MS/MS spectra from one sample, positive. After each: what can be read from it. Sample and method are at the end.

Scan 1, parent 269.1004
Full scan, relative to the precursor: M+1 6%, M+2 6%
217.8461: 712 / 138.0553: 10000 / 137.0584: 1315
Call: Neutral losses: C5H8O4 to 137.0584. RT = 6.1 min Energy setting: 40.

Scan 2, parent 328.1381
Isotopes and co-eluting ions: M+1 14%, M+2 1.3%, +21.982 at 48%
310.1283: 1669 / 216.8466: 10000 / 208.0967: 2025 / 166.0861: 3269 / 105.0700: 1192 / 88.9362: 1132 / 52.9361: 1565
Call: Neutral losses: H2O to 310.1283, C6H10O5 to 166.0861. RT = 6.4 min Energy setting: 40.

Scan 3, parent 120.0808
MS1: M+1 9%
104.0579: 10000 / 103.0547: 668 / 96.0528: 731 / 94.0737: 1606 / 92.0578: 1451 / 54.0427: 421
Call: Composition C8H10N+; not identified further. Possibly formed in the source. Much of the strong signal is not assigned to this ion. RT = 6.7 min Energy setting: 40.

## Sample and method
Mass spectrometer: Thermo Q Exactive Orbitrap
This injection: run type: medium control; material: DMEM with 10% fetal bovine serum; treatment: untreated; chromatography: HILIC; SeQuant ZIC-pHILIC 5um polymer, 150x2.1mm; group: NT
Study: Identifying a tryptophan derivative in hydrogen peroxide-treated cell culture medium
